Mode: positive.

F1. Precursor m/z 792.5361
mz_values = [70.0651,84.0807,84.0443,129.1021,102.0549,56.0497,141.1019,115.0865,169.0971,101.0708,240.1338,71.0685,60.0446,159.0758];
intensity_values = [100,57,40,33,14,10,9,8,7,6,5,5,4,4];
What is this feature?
Low-mass fragments fit 169.0971 C8H13N2O2+, 141.1019 C7H13N2O+, 129.1021 C6H13N2O+, 115.0865 C5H11N2O+, 102.0549 C4H8NO2+, 101.0708 C4H9N2O+, 84.0807 C5H10N+, 84.0443 C4H6NO+, 70.0651 C4H8N+, 56.0497 C3H6N+. Often a marker: 84.0807 (lysine or pipecolate immonium), 84.0443 (glutamate or glutamine fragment), 70.0651 (proline immonium); isomers are possible. Eluted at 228 s.

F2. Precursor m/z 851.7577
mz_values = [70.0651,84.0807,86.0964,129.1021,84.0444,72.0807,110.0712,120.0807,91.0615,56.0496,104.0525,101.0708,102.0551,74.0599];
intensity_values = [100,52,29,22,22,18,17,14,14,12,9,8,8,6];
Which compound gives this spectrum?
Low-mass fragments fit 129.1021 C6H13N2O+, 120.0807 C8H10N+, 110.0712 C5H8N3+, 102.0551 C4H8NO2+, 101.0708 C4H9N2O+, 86.0964 C5H12N+, 84.0807 C5H10N+, 84.0444 C4H6NO+, 74.0599 C3H8NO+, 72.0807 C4H10N+, 70.0651 C4H8N+, 56.0496 C3H6N+. Often a marker: 110.0712 (histidine immonium), 86.0964 (leucine or isoleucine immonium), 84.0807 (lysine or pipecolate immonium); isomers are possible. Eluted at 263 s.

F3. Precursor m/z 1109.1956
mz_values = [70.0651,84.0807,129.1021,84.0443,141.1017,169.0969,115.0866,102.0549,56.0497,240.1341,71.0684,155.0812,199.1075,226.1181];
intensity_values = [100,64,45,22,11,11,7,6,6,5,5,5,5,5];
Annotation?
Low-mass fragments fit 169.0969 C8H13N2O2+, 155.0812 C7H11N2O2+, 141.1017 C7H13N2O+, 129.1021 C6H13N2O+, 115.0866 C5H11N2O+, 102.0549 C4H8NO2+, 84.0807 C5H10N+, 84.0443 C4H6NO+, 70.0651 C4H8N+, 56.0497 C3H6N+. Often a marker: 84.0807 (lysine or pipecolate immonium), 84.0443 (glutamate or glutamine fragment), 70.0651 (proline immonium); isomers are possible. Eluted at 225 s.

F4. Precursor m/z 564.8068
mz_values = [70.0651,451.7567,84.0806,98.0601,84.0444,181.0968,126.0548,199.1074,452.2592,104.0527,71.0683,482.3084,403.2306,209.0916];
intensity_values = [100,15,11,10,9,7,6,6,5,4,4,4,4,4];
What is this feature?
Low-mass fragments fit 126.0548 C6H8NO2+, 98.0601 C5H8NO+, 84.0806 C5H10N+, 84.0444 C4H6NO+, 70.0651 C4H8N+. Often a marker: 70.0651 (proline immonium); isomers are possible. Eluted at 232 s.

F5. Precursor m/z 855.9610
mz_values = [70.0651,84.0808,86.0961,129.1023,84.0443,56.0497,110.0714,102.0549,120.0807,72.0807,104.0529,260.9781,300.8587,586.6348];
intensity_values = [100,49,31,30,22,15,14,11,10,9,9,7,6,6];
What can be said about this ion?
Low-mass fragments fit 129.1023 C6H13N2O+, 120.0807 C8H10N+, 110.0714 C5H8N3+, 102.0549 C4H8NO2+, 86.0961 C5H12N+, 84.0808 C5H10N+, 84.0443 C4H6NO+, 72.0807 C4H10N+, 70.0651 C4H8N+, 56.0497 C3H6N+. Often a marker: 86.0961 (leucine or isoleucine immonium), 84.0808 (lysine or pipecolate immonium), 84.0443 (glutamate or glutamine fragment); isomers are possible. Eluted at 264 s.

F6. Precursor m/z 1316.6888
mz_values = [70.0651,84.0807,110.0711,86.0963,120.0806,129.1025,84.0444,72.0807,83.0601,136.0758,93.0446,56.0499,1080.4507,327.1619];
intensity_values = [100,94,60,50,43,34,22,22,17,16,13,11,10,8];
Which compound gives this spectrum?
Low-mass fragments fit 136.0758 C8H10NO+, 129.1025 C6H13N2O+, 120.0806 C8H10N+, 110.0711 C5H8N3+, 93.0446 C5H5N2+, 86.0963 C5H12N+, 84.0807 C5H10N+, 84.0444 C4H6NO+, 83.0601 C4H7N2+, 72.0807 C4H10N+, 70.0651 C4H8N+, 56.0499 C3H6N+. Often a marker: 136.0758 (tyrosine immonium), 120.0806 (phenylalanine immonium), 110.0711 (histidine immonium); isomers are possible. Eluted at 296 s.

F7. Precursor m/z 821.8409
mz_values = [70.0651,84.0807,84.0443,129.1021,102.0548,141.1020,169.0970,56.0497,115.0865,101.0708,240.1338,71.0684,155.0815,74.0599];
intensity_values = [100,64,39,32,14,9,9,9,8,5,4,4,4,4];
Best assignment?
Low-mass fragments fit 169.0970 C8H13N2O2+, 141.1020 C7H13N2O+, 129.1021 C6H13N2O+, 115.0865 C5H11N2O+, 102.0548 C4H8NO2+, 101.0708 C4H9N2O+, 84.0807 C5H10N+, 84.0443 C4H6NO+, 70.0651 C4H8N+, 56.0497 C3H6N+. Often a marker: 84.0807 (lysine or pipecolate immonium), 84.0443 (glutamate or glutamine fragment), 70.0651 (proline immonium); isomers are possible. Eluted at 225 s.

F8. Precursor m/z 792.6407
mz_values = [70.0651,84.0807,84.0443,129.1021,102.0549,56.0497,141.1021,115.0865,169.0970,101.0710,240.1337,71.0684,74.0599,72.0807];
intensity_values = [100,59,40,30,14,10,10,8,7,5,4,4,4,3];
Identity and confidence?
Low-mass fragments fit 169.0970 C8H13N2O2+, 141.1021 C7H13N2O+, 129.1021 C6H13N2O+, 115.0865 C5H11N2O+, 102.0549 C4H8NO2+, 101.0710 C4H9N2O+, 84.0807 C5H10N+, 84.0443 C4H6NO+, 70.0651 C4H8N+, 56.0497 C3H6N+. Often a marker: 84.0807 (lysine or pipecolate immonium), 84.0443 (glutamate or glutamine fragment), 70.0651 (proline immonium); isomers are possible. Eluted at 227 s.

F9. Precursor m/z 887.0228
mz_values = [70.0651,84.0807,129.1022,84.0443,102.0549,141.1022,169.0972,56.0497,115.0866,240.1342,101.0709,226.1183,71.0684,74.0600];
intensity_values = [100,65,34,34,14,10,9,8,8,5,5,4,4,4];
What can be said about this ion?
Low-mass fragments fit 169.0972 C8H13N2O2+, 141.1022 C7H13N2O+, 129.1022 C6H13N2O+, 115.0866 C5H11N2O+, 102.0549 C4H8NO2+, 84.0807 C5H10N+, 84.0443 C4H6NO+, 70.0651 C4H8N+, 56.0497 C3H6N+. Often a marker: 84.0807 (lysine or pipecolate immonium), 84.0443 (glutamate or glutamine fragment), 70.0651 (proline immonium); isomers are possible. Eluted at 224 s.

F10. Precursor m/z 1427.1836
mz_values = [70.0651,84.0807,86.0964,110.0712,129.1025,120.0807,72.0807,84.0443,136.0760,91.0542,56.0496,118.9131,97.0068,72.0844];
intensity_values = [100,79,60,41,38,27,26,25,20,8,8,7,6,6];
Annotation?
Low-mass fragments fit 136.0760 C8H10NO+, 129.1025 C6H13N2O+, 120.0807 C8H10N+, 110.0712 C5H8N3+, 91.0542 C7H7+, 86.0964 C5H12N+, 84.0807 C5H10N+, 84.0443 C4H6NO+, 72.0807 C4H10N+, 70.0651 C4H8N+, 56.0496 C3H6N+. Often a marker: 136.0760 (tyrosine immonium), 120.0807 (phenylalanine immonium), 110.0712 (histidine immonium); isomers are possible. Eluted at 296 s.

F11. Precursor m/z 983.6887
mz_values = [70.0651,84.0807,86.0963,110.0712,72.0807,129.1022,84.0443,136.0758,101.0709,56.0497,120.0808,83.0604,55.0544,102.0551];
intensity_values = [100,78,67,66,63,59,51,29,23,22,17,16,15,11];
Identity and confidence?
Low-mass fragments fit 136.0758 C8H10NO+, 129.1022 C6H13N2O+, 120.0808 C8H10N+, 110.0712 C5H8N3+, 102.0551 C4H8NO2+, 101.0709 C4H9N2O+, 86.0963 C5H12N+, 84.0807 C5H10N+, 84.0443 C4H6NO+, 83.0604 C4H7N2+, 72.0807 C4H10N+, 70.0651 C4H8N+, 56.0497 C3H6N+, 55.0544 C4H7+. Often a marker: 136.0758 (tyrosine immonium), 120.0808 (phenylalanine immonium), 110.0712 (histidine immonium); isomers are possible. Eluted at 271 s.

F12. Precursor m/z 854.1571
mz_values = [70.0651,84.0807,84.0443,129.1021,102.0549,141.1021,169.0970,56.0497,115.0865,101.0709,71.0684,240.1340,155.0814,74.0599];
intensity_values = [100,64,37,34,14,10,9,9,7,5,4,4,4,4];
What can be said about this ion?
Ion formula probably C25H43N7O18P3S+. Eluted at 224 s.
Fragment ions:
- 155.0814 C7H11N2O2+
- 141.1021 C7H13N2O+
- 129.1021 C6H13N2O+
- 115.0865 C5H11N2O+
- 102.0549 C4H8NO2+
- 101.0709 C4H9N2O+
- 84.0807 C5H10N+
- 84.0443 C4H6NO+
- 70.0651 C4H8N+
- 56.0497 C3H6N+

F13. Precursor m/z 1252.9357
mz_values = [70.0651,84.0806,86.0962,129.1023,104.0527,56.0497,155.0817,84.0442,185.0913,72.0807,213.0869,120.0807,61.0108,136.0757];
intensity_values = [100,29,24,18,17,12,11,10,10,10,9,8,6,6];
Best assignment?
Low-mass fragments fit 155.0817 C7H11N2O2+, 136.0757 C8H10NO+, 129.1023 C6H13N2O+, 120.0807 C8H10N+, 86.0962 C5H12N+, 84.0806 C5H10N+, 84.0442 C4H6NO+, 72.0807 C4H10N+, 70.0651 C4H8N+, 56.0497 C3H6N+. Often a marker: 86.0962 (leucine or isoleucine immonium), 84.0806 (lysine or pipecolate immonium), 70.0651 (proline immonium); isomers are possible. Eluted at 287 s.

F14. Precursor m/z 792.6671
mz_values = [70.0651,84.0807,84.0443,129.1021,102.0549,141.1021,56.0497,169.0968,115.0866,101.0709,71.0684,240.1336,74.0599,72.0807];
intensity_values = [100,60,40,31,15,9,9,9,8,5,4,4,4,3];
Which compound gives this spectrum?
Low-mass fragments fit 169.0968 C8H13N2O2+, 141.1021 C7H13N2O+, 129.1021 C6H13N2O+, 115.0866 C5H11N2O+, 102.0549 C4H8NO2+, 101.0709 C4H9N2O+, 84.0807 C5H10N+, 84.0443 C4H6NO+, 70.0651 C4H8N+, 56.0497 C3H6N+. Often a marker: 84.0807 (lysine or pipecolate immonium), 84.0443 (glutamate or glutamine fragment), 70.0651 (proline immonium); isomers are possible. Eluted at 225 s.

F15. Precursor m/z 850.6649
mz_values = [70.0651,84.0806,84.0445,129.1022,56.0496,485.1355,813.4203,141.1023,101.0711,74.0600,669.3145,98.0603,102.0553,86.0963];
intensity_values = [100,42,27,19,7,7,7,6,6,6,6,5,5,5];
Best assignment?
Low-mass fragments fit 141.1023 C7H13N2O+, 129.1022 C6H13N2O+, 102.0553 C4H8NO2+, 101.0711 C4H9N2O+, 98.0603 C5H8NO+, 86.0963 C5H12N+, 84.0806 C5H10N+, 84.0445 C4H6NO+, 74.0600 C3H8NO+, 70.0651 C4H8N+, 56.0496 C3H6N+. Often a marker: 84.0806 (lysine or pipecolate immonium), 84.0445 (glutamate or glutamine fragment), 70.0651 (proline immonium); isomers are possible. Eluted at 225 s.

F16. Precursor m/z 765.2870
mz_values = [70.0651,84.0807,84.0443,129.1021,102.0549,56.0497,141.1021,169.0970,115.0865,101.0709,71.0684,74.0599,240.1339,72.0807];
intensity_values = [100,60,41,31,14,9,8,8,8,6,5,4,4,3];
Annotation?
Low-mass fragments fit 169.0970 C8H13N2O2+, 141.1021 C7H13N2O+, 129.1021 C6H13N2O+, 115.0865 C5H11N2O+, 102.0549 C4H8NO2+, 101.0709 C4H9N2O+, 84.0807 C5H10N+, 84.0443 C4H6NO+, 70.0651 C4H8N+, 56.0497 C3H6N+. Often a marker: 84.0807 (lysine or pipecolate immonium), 84.0443 (glutamate or glutamine fragment), 70.0651 (proline immonium); isomers are possible. Eluted at 225 s.

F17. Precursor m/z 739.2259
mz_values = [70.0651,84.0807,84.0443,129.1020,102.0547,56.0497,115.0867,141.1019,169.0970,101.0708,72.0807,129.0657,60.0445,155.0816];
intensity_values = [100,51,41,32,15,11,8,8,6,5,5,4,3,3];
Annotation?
Low-mass fragments fit 169.0970 C8H13N2O2+, 141.1019 C7H13N2O+, 129.1020 C6H13N2O+, 115.0867 C5H11N2O+, 102.0547 C4H8NO2+, 84.0807 C5H10N+, 84.0443 C4H6NO+, 70.0651 C4H8N+, 56.0497 C3H6N+. Often a marker: 84.0807 (lysine or pipecolate immonium), 84.0443 (glutamate or glutamine fragment), 70.0651 (proline immonium); isomers are possible. Eluted at 226 s.

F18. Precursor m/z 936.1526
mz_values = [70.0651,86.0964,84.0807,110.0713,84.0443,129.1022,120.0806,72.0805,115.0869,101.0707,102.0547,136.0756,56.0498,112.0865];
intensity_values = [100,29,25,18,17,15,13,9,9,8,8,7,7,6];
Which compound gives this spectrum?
Low-mass fragments fit 136.0756 C8H10NO+, 129.1022 C6H13N2O+, 120.0806 C8H10N+, 115.0869 C5H11N2O+, 112.0865 C5H10N3+, 110.0713 C5H8N3+, 102.0547 C4H8NO2+, 101.0707 C4H9N2O+, 86.0964 C5H12N+, 84.0807 C5H10N+, 84.0443 C4H6NO+, 72.0805 C4H10N+, 70.0651 C4H8N+, 56.0498 C3H6N+. Often a marker: 110.0713 (histidine immonium), 86.0964 (leucine or isoleucine immonium), 84.0807 (lysine or pipecolate immonium); isomers are possible. Eluted at 278 s.

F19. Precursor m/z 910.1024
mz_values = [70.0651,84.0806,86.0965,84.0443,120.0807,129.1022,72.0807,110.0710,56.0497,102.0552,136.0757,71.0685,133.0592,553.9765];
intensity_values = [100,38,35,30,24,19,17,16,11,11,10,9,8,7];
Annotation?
Low-mass fragments fit 136.0757 C8H10NO+, 129.1022 C6H13N2O+, 120.0807 C8H10N+, 110.0710 C5H8N3+, 102.0552 C4H8NO2+, 86.0965 C5H12N+, 84.0806 C5H10N+, 84.0443 C4H6NO+, 72.0807 C4H10N+, 70.0651 C4H8N+, 56.0497 C3H6N+. Often a marker: 120.0807 (phenylalanine immonium), 110.0710 (histidine immonium), 86.0965 (leucine or isoleucine immonium); isomers are possible. Eluted at 280 s.

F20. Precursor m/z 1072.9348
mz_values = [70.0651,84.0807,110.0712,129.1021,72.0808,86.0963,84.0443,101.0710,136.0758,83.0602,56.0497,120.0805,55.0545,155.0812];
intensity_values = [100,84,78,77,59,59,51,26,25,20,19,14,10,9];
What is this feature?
Low-mass fragments fit 155.0812 C7H11N2O2+, 136.0758 C8H10NO+, 129.1021 C6H13N2O+, 120.0805 C8H10N+, 110.0712 C5H8N3+, 101.0710 C4H9N2O+, 86.0963 C5H12N+, 84.0807 C5H10N+, 84.0443 C4H6NO+, 83.0602 C4H7N2+, 72.0808 C4H10N+, 70.0651 C4H8N+, 56.0497 C3H6N+, 55.0545 C4H7+. Often a marker: 136.0758 (tyrosine immonium), 110.0712 (histidine immonium), 86.0963 (leucine or isoleucine immonium); isomers are possible. Eluted at 269 s.

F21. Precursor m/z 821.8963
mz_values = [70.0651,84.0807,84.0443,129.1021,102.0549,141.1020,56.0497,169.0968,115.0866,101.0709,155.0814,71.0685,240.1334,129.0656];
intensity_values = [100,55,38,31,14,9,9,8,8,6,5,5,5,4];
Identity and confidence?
Low-mass fragments fit 169.0968 C8H13N2O2+, 141.1020 C7H13N2O+, 129.1021 C6H13N2O+, 115.0866 C5H11N2O+, 102.0549 C4H8NO2+, 101.0709 C4H9N2O+, 84.0807 C5H10N+, 84.0443 C4H6NO+, 70.0651 C4H8N+, 56.0497 C3H6N+. Often a marker: 84.0807 (lysine or pipecolate immonium), 84.0443 (glutamate or glutamine fragment), 70.0651 (proline immonium); isomers are possible. Eluted at 227 s.

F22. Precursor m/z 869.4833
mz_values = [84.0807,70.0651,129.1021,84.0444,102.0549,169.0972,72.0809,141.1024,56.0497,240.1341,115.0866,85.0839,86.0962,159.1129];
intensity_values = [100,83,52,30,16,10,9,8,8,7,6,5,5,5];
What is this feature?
Ion formula probably C37H65N12O12+. Eluted at 209 s.
Fragment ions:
- 240.1341 C11H18N3O3+
- 169.0972 C8H13N2O2+
- 159.1129 C7H15N2O2+
- 141.1024 C7H13N2O+
- 129.1021 C6H13N2O+
- 115.0866 C5H11N2O+
- 102.0549 C4H8NO2+
- 86.0962 C5H12N+
- 84.0807 C5H10N+
- 84.0444 C4H6NO+
- 72.0809 C4H10N+
- 70.0651 C4H8N+
- 56.0497 C3H6N+

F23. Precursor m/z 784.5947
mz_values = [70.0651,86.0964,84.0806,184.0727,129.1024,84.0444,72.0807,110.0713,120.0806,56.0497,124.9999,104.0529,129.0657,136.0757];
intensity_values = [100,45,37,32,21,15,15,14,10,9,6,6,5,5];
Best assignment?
Low-mass fragments fit 129.1024 C6H13N2O+, 120.0806 C8H10N+, 110.0713 C5H8N3+, 86.0964 C5H12N+, 84.0806 C5H10N+, 84.0444 C4H6NO+, 72.0807 C4H10N+, 70.0651 C4H8N+, 56.0497 C3H6N+. Often a marker: 84.0806 (lysine or pipecolate immonium), 84.0444 (glutamate or glutamine fragment), 70.0651 (proline immonium); isomers are possible. Eluted at 265 s.

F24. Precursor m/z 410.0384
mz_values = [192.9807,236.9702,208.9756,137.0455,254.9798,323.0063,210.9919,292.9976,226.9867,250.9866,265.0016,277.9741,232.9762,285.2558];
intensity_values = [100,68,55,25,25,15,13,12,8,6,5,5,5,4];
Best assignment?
Reads as inorganic or metal-containing ion. Eluted at 63 s.

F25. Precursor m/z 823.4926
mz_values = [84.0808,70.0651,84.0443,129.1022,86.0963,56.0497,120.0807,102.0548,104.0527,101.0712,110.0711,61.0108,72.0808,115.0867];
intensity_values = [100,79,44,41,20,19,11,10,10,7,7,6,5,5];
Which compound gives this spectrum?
Low-mass fragments fit 129.1022 C6H13N2O+, 120.0807 C8H10N+, 110.0711 C5H8N3+, 102.0548 C4H8NO2+, 101.0712 C4H9N2O+, 86.0963 C5H12N+, 84.0808 C5H10N+, 84.0443 C4H6NO+, 72.0808 C4H10N+, 70.0651 C4H8N+, 56.0497 C3H6N+. Often a marker: 86.0963 (leucine or isoleucine immonium), 84.0808 (lysine or pipecolate immonium), 84.0443 (glutamate or glutamine fragment); isomers are possible. Eluted at 240 s.

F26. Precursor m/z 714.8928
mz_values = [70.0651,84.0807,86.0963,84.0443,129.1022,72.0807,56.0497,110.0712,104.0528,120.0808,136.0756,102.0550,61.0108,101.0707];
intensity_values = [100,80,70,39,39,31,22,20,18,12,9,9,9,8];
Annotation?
Low-mass fragments fit 136.0756 C8H10NO+, 129.1022 C6H13N2O+, 120.0808 C8H10N+, 110.0712 C5H8N3+, 102.0550 C4H8NO2+, 101.0707 C4H9N2O+, 86.0963 C5H12N+, 84.0807 C5H10N+, 84.0443 C4H6NO+, 72.0807 C4H10N+, 70.0651 C4H8N+, 56.0497 C3H6N+. Often a marker: 110.0712 (histidine immonium), 86.0963 (leucine or isoleucine immonium), 84.0807 (lysine or pipecolate immonium); isomers are possible. Eluted at 269 s.

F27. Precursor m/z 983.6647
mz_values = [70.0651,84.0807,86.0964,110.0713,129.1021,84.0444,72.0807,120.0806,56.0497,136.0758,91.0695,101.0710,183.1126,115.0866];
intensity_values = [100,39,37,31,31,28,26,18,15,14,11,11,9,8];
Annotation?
Low-mass fragments fit 136.0758 C8H10NO+, 129.1021 C6H13N2O+, 120.0806 C8H10N+, 115.0866 C5H11N2O+, 110.0713 C5H8N3+, 101.0710 C4H9N2O+, 86.0964 C5H12N+, 84.0807 C5H10N+, 84.0444 C4H6NO+, 72.0807 C4H10N+, 70.0651 C4H8N+, 56.0497 C3H6N+. Often a marker: 120.0806 (phenylalanine immonium), 110.0713 (histidine immonium), 86.0964 (leucine or isoleucine immonium); isomers are possible. Eluted at 276 s.

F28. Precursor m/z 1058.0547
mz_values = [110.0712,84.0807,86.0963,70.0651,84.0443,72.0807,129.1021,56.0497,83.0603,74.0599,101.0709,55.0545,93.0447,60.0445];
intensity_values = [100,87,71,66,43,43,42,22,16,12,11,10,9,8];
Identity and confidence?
Low-mass fragments fit 129.1021 C6H13N2O+, 110.0712 C5H8N3+, 101.0709 C4H9N2O+, 93.0447 C5H5N2+, 86.0963 C5H12N+, 84.0807 C5H10N+, 84.0443 C4H6NO+, 83.0603 C4H7N2+, 74.0599 C3H8NO+, 72.0807 C4H10N+, 70.0651 C4H8N+, 60.0445 C2H6NO+, 56.0497 C3H6N+, 55.0545 C4H7+. Often a marker: 110.0712 (histidine immonium), 86.0963 (leucine or isoleucine immonium), 84.0807 (lysine or pipecolate immonium); isomers are possible. Eluted at 247 s.

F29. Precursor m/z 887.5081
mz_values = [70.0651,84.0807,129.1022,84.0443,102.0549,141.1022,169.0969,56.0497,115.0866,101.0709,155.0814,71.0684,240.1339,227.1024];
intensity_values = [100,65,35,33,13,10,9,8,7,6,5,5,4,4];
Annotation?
C38H72N8NaO14+; most likely C19H36N4O7 as [2M+Na]+. No structure assigned. Another ion of the same compound would help confirm this. Eluted at 224 s.
Fragment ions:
- 240.1339 C11H18N3O3+
- 227.1024 C10H15N2O4+
- 169.0969 C8H13N2O2+
- 155.0814 C7H11N2O2+
- 141.1022 C7H13N2O+
- 129.1022 C6H13N2O+
- 115.0866 C5H11N2O+
- 102.0549 C4H8NO2+
- 101.0709 C4H9N2O+
- 84.0807 C5H10N+
- 84.0443 C4H6NO+
- 70.0651 C4H8N+
- 56.0497 C3H6N+

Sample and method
Organism or sample type: Mus musculus
Instrument: Q Exactive
Preparation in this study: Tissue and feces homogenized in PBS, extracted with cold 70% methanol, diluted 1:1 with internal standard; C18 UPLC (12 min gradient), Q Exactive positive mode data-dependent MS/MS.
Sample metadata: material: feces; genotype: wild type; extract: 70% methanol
Dataset: BAAT knockout mouse metabolome
